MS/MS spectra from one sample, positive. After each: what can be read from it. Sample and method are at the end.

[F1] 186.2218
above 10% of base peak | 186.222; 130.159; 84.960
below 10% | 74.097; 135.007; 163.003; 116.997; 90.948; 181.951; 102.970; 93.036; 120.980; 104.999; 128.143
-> Composition C12H28N+; not identified further. Eluted at 130 s.

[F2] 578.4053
above 10% of base peak | 578.405 [precursor]; 255.210 [C19H27+]; 161.133 [C12H17+]
below 10% | 560.393; 147.117 [C11H15+]; 126.128 [C8H16N+]; 105.070 [C8H9+]; 159.116 [C12H15+]; 124.112 [C8H14N+]; 97.028 [C5H5O2+]; 467.391; 255.754; 91.902; 91.039 [C3H7O3+]
-> Tentatively CC1CCC2(NC1)OC1CC3C4CCC5CC(OC6OC(CO)C(O)C(O)C6O)CCC5(C)C4CCC3(C)C1C2C or a related isomer (C33H55NO7, [M+H]+). (p = 0.57). Eluted at 147 s.
Ranked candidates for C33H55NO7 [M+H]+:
- CC1CCC2(NC1)OC1CC3C4CCC5CC(OC6OC(CO)C(O)C(O)C6O)CCC5(C)C4CCC3(C)C1C2C (57%)
- CC1CC=C(C(C)C2CCC3C4CC(O)C5CC(OC6OC(CO)C(O)C(O)C6O)CCC5(C)C4CCC23C)NC1 (8%)
- other (35%)

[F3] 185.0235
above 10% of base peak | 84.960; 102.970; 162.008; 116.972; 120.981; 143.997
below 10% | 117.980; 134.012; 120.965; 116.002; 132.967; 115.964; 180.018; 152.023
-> Probably not a sample metabolite as such: calcium adduct ion, CaC5H9N2O3+. (p = 0.93). Eluted at 163 s.

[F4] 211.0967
above 10% of base peak | 151.075 [C9H11O2+ loss of C2H4O2]; 165.091 [C10H13O2+ loss of CH2O2]; 193.086 [C11H13O3+ loss of H2O]
below 10% | 105.070 [C8H9+]; 211.096 [precursor]; 135.080; 150.068; 91.054
-> Tentatively 3-(3,5-dimethoxyphenyl)propanoic acid, COc1cc(CCC(=O)O)cc(OC)c1 or a related isomer (C11H14O4, [M+H]+). (p = 0.51). Eluted at 166 s.
Ranked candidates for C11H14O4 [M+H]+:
- 3-(3,5-dimethoxyphenyl)propanoic acid, COc1cc(CCC(=O)O)cc(OC)c1 (38%)
- other (62%)

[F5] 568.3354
above 10% of base peak | 568.336 [precursor]; 178.059 [C6H9N3NaO2+]; 431.277 [C24H40NaO5+]
below 10% | 413.265; 370.243; 238.255; 133.037 [C5H6N2NaO+]; 369.920; 359.058; 217.186
-> Likely His-CA, CC(CCC(=O)NC(Cc1cnc[nH]1)C(=O)O)C1CCC2C3C(O)CC4CC(O)CCC4(C)C3CC(O)C12C or a close isomer (C30H47N3O6, [M+Na]+). Class: Steroids and steroid derivatives. (p = 0.72). Eluted at 171 s.
Ranked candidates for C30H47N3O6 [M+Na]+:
- His-CA, CC(CCC(=O)NC(Cc1cnc[nH]1)C(=O)O)C1CCC2C3C(O)CC4CC(O)CCC4(C)C3CC(O)C12C (9%)
- CC(CCC(=O)NC(Cc1c[nH]cn1)C(=O)O)C1C(O)CC2C3C(O)CC4CC(O)CCC4(C)C3CCC21C (in silico) (3%)
- other (88%)

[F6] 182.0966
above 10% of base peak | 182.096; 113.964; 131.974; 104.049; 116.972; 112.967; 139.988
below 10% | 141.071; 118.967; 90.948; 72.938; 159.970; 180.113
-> Mass differences fit C6H6 to 104.049. Small ions: 104.049 C7H6N+. Eluted at 181 s.

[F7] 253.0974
above 10% of base peak | 182.096 [C13H12N+ loss of C2HNO2]; 104.049 [C7H6N+]; 225.102 [C14H13N2O+ loss of CO]; 253.097 [precursor]
-> Likely phenytoin, O=C1NC(=O)C(c2ccccc2)(c2ccccc2)N1 or a close isomer (C15H12N2O2, [M+H]+). Class: Azolidines. (p = 0.77). Eluted at 181 s.
Ranked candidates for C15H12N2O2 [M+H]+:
- phenytoin, O=C1NC(=O)C(c2ccccc2)(c2ccccc2)N1 (37%)
- 5-imino-4,4-diphenyl-1,3-oxazolidin-2-one, N=C1OC(=O)NC1(c1ccccc1)c1ccccc1 (7%)
- 5,5-diphenylpyrazolidine-3,4-dione, O=C1NNC(c2ccccc2)(c2ccccc2)C1=O (6%)
- 6,6-diphenyl-4H-1,3,4-oxadiazin-5-one, O=C1NN=COC1(c1ccccc1)c1ccccc1 (4%)
- other (46%)

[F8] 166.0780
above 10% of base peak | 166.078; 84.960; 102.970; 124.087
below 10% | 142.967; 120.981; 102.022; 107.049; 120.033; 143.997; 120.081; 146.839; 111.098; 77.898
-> Unknown. Eluted at 198 s.

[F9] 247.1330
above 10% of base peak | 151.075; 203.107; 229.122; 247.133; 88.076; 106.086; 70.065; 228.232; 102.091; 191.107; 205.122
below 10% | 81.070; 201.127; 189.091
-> Mass differences fit H2O to 229.122, C2H2O to 205.122. Small ions: 102.091 C5H12NO+, 88.076 C4H10NO+, 81.070 C6H9+, 70.065 C4H8N+. Possible markers: 70.065 (proline immonium). Eluted at 199 s.

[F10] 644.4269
above 10% of base peak | 644.427 [precursor]; 156.077 [C6H10N3O2+]; 110.071 [C5H8N3+]; 254.150 [C12H20N3O3+]; 626.417 [C36H56N3O6+ loss of H2O]
below 10% | 492.322; 95.060 [C5H7N2+]; 337.253 [C24H33O+]; 208.144 [C11H18N3O+]; 608.403; 93.045 [C5H5N2+]; 159.117; 83.061; 211.149
-> Ion C36H58N3O7+, likely [M+H]+ of C36H57N3O7; structure open. Class: Steroids and steroid derivatives. (p = 0.87). Eluted at 200 s.

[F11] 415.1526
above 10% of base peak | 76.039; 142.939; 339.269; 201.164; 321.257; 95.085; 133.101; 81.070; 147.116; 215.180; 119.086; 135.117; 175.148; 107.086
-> Small ions: 147.116 C11H15+, 135.117 C10H15+, 133.101 C10H13+, 119.086 C9H11+, 107.086 C8H11+, 95.085 C7H11+, 81.070 C6H9+, 76.039 C2H6NO2+. Eluted at 210 s.

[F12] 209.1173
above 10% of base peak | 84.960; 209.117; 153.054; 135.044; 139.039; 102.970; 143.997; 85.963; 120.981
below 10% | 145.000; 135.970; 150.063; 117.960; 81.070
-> Composition C12H17O3+; not identified further. A better scan would help confirm this. Eluted at 215 s.

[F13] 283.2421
above 10% of base peak | 283.243 [precursor]; 81.070 [C6H9+]; 201.164 [C15H21+ loss of C6H10]; 147.117 [C11H15+]; 119.085 [C9H11+]; 95.086 [C7H11+]; 187.147 [C14H19+ loss of C7H12]
below 10% | 107.086 [C8H11+]; 159.117 [C12H15+]; 133.101 [C10H13+]; 119.049; 121.101 [C9H13+]; 145.100 [C11H13+]; 149.132 [C11H17+]
-> Tentative composition C21H31+. (p = 0.54). Eluted at 217 s.
Ranked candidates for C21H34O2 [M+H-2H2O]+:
- C=CC1CCC2C3C(O)CC4CC(O)CCC4(C)C3CCC12C (24%)
- 3alpha-hydroxy-5alpha-pregnan-20-one, CC(=O)C1CCC2C3CCC4CC(O)CCC4(C)C3CCC12C (6%)
- other (70%)

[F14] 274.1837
above 10% of base peak | 88.076 [C4H10NO+]; 229.126 [C12H21O2S+ loss of C2H7N]; 169.104 [C10H17S+]; 106.086 [C4H12NO2+]; 95.085 [C7H11+]; 256.263; 257.157 [C14H25O2S+ loss of NH3]; 70.065 [C4H8N+]; 102.091 [C5H12NO+]; 81.070 [C6H9+]; 161.132 [C12H17+]; 84.960; 211.115 [C12H19OS+ loss of C2H9NO]; 85.011 [C4H5S+]
-> Ion C14H28NO2S+, likely [M+H]+ of C14H27NO2S; structure open. (p = 0.77). Eluted at 218 s.

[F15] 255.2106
above 10% of base peak | 255.211 [precursor]; 220.141; 160.120; 145.101 [C11H13+]; 199.148 [C15H19+ loss of C4H8]; 159.117 [C12H15+ loss of C7H12]; 147.116 [C11H15+]; 173.133 [C13H17+ loss of C6H10]; 81.070 [C6H9+]; 105.070 [C8H9+]
below 10% | 131.086 [C10H11+]; 178.094; 185.133 [C14H17+ loss of C5H10]; 107.085 [C8H11+]
-> Tentative composition C19H27+. (p = 0.66). Eluted at 224 s.

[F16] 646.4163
above 10% of base peak | 399.326; 381.315; 417.336 [C27H45O3+]; 145.102 [C11H13+]; 109.101 [C8H13+]; 119.086 [C9H11+]; 253.195 [C19H25+]; 81.070 [C6H9+]; 95.085 [C7H11+]; 255.210 [C19H27+]; 575.355; 159.117 [C12H15+]; 201.164 [C15H21+]; 93.070 [C7H9+]
-> Ion C33H60NO11+, likely [M+NH4]+ of C33H56O11; structure open. (p = 0.95). Eluted at 231 s.

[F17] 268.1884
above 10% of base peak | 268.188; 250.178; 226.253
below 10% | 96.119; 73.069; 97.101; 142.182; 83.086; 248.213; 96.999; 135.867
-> Mass differences fit H2O to 250.178. Small ions: 97.101 C7H13+, 83.086 C6H11+. Eluted at 233 s.

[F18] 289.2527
above 10% of base peak | 90.977; 203.180 [C15H23+ loss of C5H10O]; 289.253 [precursor]; 107.086 [C8H11+]; 149.132 [C11H17+]; 109.101 [C8H13+]; 81.070 [C6H9+]; 220.935; 93.070 [C7H9+]; 271.242 [C20H31+ loss of H2O]; 95.086 [C7H11+]; 121.101 [C9H13+]; 147.117 [C11H15+]; 133.101 [C10H13+]
-> Composition C20H33O+; not identified further. (p = 1.00). Eluted at 234 s.
Ranked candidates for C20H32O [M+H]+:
- Ethylestrenol, CCC1(O)CCC2C3CCC4=CCCCC4C3CCC21C (7%)
- CC12C=CC3(CCC4C(C)(CO)CCCC4(C)C3CC1)C2 (4%)
- other (89%)

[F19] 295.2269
above 10% of base peak | 295.227 [precursor]; 277.216 [C18H29O2+ loss of H2O]; 71.086 [C5H11+]; 81.070 [C6H9+]; 93.070 [C7H9+]; 151.112 [C10H15O+]; 99.080 [C6H11O+]; 95.086 [C7H11+]; 79.054 [C6H7+]; 95.049 [C6H7O+]; 107.085 [C8H11+]; 121.101 [C9H13+]; 109.101 [C8H13+]
below 10% | 91.054 [C7H7+]
-> Ion C18H31O3+, likely [M+H]+ of C18H30O3; structure open. (p = 0.95). Eluted at 237 s.

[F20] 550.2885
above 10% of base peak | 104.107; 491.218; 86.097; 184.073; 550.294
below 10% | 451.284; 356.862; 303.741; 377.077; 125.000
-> Small ions: 104.107 C5H14NO+, 86.097 C5H12N+. Possible markers: 104.107 (choline). Eluted at 244 s.

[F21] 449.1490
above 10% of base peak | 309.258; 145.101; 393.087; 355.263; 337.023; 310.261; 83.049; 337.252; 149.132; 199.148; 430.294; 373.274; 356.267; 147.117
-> Mass differences fit C4H8 to 393.087. Small ions: 149.132 C11H17+, 147.117 C11H15+, 145.101 C11H13+, 83.049 C5H7O+. Eluted at 251 s.

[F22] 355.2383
above 10% of base peak | 124.076 [C7H10NO+]; 159.117 [C12H15+]; 185.133 [C14H17+]; 98.060 [C5H8NO+]; 157.101 [C12H13+]; 129.070 [C10H9+]; 209.129 [C11H17N2O2+]; 112.076 [C6H10NO+]; 270.186 [C18H24NO+ loss of C4H7NO]
below 10% | 355.241 [precursor]; 131.086 [C10H11+]; 86.060 [C4H8NO+]; 70.066 [C4H8N+]; 119.086 [C9H11+]
-> Tentative composition C22H31N2O2+. (p = 0.77). Eluted at 258 s.

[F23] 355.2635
above 10% of base peak | 355.264 [precursor]; 185.132 [C14H17+]; 159.117 [C12H15+]; 124.076; 145.101 [C11H13+]; 157.101 [C12H13+]; 98.060; 105.070 [C8H9+]; 147.117 [C11H15+]; 107.086 [C8H11+]; 119.086 [C9H11+]; 81.070 [C6H9+]; 95.086 [C7H11+]; 131.086 [C10H11+]
-> Ion C24H35O2+, likely [M+H-2H2O]+ of C24H38O4; structure open. (p = 0.71). Eluted at 262 s.
Ranked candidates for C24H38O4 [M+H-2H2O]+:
- Apocholic acid, CC(CCC(=O)O)C1CCC2=C3CCC4CC(O)CCC4(C)C3CC(O)C21C (10%)
- 7alpha,12alpha-Dihydroxy-5beta-chol-3-en-24-oic Acid, CC(CCC(=O)O)C1CCC2C3C(O)CC4C=CCCC4(C)C3CC(O)C12C (7%)
- 7alpha-hydroxy-3-oxo-5beta-cholan-24-oate, CC(CCC(=O)O)C1CCC2C3C(O)CC4CC(=O)CCC4(C)C3CCC12C (5%)
- other (78%)

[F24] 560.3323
above 10% of base peak | 104.107 [C5H14NO+]; 501.259 [C23H43NaO8P+ loss of C3H9N]; 86.096 [C5H12N+]; 146.982 [C2H5NaO4P+]; 560.332 [precursor]; 377.267 [C21H38NaO4+]
below 10% | 95.086 [C7H11+]; 459.027; 545.856; 395.022; 163.870; 81.069
-> Likely the lipid LPC 18:1;O (C26H52NO8P, [M+Na]+). (p = 0.88). Eluted at 266 s.

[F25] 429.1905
above 10% of base peak | 133.065 [C9H9O+]; 119.086 [C9H11+]; 105.070 [C8H9+]
below 10% | 402.716; 92.012; 80.003; 107.085 [C8H11+]
-> Tentative composition C24H29O7+. (p = 0.88). Eluted at 271 s.

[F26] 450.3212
above 10% of base peak | 409.162; 414.300 [C26H40NO3+ loss of 2 H2O]; 339.268 [C24H35O+]; 76.040 [C2H6NO2+]; 201.164 [C15H21+]; 321.258 [C24H33+]
below 10% | 158.081 [C7H12NO3+]; 81.070 [C6H9+]; 107.085 [C8H11+]; 215.180 [C16H23+]; 159.117 [C12H15+]; 175.149 [C13H19+]; 147.117 [C11H15+]; 121.101 [C9H13+]
-> Composition C26H44NO5+; not identified further. (p = 1.00). Eluted at 274 s.

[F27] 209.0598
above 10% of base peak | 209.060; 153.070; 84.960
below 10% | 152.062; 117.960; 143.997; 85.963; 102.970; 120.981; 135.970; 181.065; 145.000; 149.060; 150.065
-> Probably not a sample metabolite as such: calcium adduct ion, CaC8H13N2O2+. (p = 0.51). Eluted at 281 s.

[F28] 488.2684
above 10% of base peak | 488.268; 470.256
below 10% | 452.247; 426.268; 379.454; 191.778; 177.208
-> Mass differences fit 2 H2O to 452.247. Candidate ion formulas, none certain: C24H42NO7S+, score 0.23. Eluted at 282 s.

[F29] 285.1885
above 10% of base peak | 95.086 [C7H11+]; 81.070 [C6H9+]; 109.101 [C8H13+]; 165.164 [C12H21+]; 189.164 [C14H21+ loss of C2H8O2S]; 133.101 [C10H13+]; 107.086 [C8H11+]; 83.086 [C6H11+]; 119.085 [C9H11+]; 93.070 [C7H9+]; 91.054 [C7H7+]; 123.117 [C9H15+]; 105.070 [C8H9+]; 147.117 [C11H15+]
-> Tentative composition C16H29O2S+. This ion alone may not settle the call. (p = 0.79). Eluted at 284 s.

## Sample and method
The study covers: Homo sapiens, Solanum lycopersicum
MS platform: Q Exactive
Material: human serum (NIST SRM 1950)
Method: C18 chromatography, positive mode, Q Exactive
Extract: 70/30 methanol/water, SPE
Group: mixture percent fecal 1_fecal 2_tomato_serum: 0_0_0_100
Data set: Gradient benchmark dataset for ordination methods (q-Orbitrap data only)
